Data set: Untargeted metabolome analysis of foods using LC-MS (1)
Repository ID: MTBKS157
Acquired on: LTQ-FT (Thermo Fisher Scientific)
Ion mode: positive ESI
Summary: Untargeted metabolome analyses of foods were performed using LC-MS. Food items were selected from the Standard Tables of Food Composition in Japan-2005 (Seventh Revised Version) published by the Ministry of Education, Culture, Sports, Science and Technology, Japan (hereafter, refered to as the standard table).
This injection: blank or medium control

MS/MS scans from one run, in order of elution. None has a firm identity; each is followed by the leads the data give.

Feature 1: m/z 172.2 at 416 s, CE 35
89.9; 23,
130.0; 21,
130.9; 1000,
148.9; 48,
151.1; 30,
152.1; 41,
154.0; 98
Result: Best ion formula, uncertain: C10H22NO+.

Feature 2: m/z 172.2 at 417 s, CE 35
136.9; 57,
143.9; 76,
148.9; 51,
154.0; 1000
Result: Best ion formula, uncertain: C10H22NO+. This scan alone may not settle the call. The spectrum may be mixed.

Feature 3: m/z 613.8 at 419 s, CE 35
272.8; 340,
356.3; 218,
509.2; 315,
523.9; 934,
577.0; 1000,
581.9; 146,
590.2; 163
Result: Reads as inorganic or metal-containing ion. The spectrum may be mixed.

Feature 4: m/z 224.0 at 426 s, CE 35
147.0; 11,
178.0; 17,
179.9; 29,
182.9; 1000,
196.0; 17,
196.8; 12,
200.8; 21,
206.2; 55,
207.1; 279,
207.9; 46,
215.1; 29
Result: Reads as inorganic or metal-containing ion. This scan alone may not settle the call. The spectrum may be mixed.

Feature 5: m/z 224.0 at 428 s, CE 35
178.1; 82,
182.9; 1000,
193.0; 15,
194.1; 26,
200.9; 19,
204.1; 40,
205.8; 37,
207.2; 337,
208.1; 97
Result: Reads as inorganic or metal-containing ion. This scan alone may not settle the call. The spectrum may be mixed.

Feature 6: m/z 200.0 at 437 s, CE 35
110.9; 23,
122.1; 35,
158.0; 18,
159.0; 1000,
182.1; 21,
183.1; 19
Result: Reads as inorganic or metal-containing ion.

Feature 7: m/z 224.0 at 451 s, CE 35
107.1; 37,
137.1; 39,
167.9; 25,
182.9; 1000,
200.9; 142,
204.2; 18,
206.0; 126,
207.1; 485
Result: Reads as inorganic or metal-containing ion. This scan alone may not settle the call.

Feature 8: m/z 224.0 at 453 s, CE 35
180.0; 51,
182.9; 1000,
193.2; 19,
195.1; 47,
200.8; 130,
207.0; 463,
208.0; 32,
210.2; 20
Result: Reads as inorganic or metal-containing ion. This scan alone may not settle the call.

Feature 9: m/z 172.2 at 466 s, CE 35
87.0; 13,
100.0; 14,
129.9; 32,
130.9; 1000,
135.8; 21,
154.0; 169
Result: Best ion formula, uncertain: C10H22NO+.

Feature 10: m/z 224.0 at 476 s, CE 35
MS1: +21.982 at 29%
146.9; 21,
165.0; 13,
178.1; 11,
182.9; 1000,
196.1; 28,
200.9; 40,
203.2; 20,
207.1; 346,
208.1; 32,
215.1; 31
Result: Reads as inorganic or metal-containing ion.

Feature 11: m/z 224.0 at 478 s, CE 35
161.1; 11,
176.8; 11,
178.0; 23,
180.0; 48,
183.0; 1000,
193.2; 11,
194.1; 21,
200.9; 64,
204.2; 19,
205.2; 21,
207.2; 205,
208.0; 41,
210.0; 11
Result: Reads as inorganic or metal-containing ion. This scan alone may not settle the call. The spectrum may be mixed.

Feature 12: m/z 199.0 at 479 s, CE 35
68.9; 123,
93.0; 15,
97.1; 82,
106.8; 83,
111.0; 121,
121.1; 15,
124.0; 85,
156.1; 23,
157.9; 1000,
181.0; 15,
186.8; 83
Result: Reads as inorganic or metal-containing ion.

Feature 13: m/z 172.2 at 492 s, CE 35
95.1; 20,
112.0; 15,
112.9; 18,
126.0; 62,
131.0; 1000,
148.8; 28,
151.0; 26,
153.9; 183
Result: Best ion formula, uncertain: C10H22NO+. The spectrum may be mixed.

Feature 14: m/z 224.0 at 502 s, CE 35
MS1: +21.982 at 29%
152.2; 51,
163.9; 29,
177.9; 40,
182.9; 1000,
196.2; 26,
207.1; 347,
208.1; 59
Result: Reads as inorganic or metal-containing ion. This scan alone may not settle the call.

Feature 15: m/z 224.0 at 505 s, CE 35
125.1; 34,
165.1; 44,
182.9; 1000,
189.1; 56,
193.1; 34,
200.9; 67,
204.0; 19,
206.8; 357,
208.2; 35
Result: Reads as inorganic or metal-containing ion. The spectrum may be mixed.

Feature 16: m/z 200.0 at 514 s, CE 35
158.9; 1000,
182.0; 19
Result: Reads as inorganic or metal-containing ion. This scan alone may not settle the call.

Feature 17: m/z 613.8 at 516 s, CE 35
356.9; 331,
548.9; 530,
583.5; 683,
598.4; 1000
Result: Reads as inorganic or metal-containing ion. The spectrum may be mixed.

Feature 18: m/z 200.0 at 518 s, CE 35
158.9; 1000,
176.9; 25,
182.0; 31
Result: Reads as inorganic or metal-containing ion. This scan alone may not settle the call. The spectrum may be mixed.

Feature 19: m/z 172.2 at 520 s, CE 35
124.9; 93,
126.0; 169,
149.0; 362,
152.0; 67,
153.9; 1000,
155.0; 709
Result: Best ion formula, uncertain: C10H22NO+. The spectrum may be mixed.

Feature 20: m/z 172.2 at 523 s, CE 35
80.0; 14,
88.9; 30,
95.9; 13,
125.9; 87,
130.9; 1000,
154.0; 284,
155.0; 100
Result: Best ion formula, uncertain: C10H22NO+. The spectrum may be mixed.

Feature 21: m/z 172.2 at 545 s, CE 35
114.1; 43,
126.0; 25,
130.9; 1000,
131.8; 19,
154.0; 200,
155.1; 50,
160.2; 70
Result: Best ion formula, uncertain: C10H22NO+. The spectrum may be mixed.

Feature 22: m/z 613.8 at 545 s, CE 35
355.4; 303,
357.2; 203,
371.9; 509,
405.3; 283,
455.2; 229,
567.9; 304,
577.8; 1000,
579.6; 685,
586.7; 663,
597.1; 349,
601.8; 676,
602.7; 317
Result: Reads as inorganic or metal-containing ion. The spectrum may be mixed.

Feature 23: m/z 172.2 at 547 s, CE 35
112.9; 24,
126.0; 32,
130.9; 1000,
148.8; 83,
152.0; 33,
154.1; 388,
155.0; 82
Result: Best ion formula, uncertain: C10H22NO+.

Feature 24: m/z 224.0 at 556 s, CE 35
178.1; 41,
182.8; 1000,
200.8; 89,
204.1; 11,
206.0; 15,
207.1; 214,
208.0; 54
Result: Reads as inorganic or metal-containing ion. The spectrum may be mixed.

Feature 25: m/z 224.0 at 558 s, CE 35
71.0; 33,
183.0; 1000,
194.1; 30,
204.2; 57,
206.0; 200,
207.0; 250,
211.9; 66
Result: Reads as inorganic or metal-containing ion. This scan alone may not settle the call. The spectrum may be mixed.
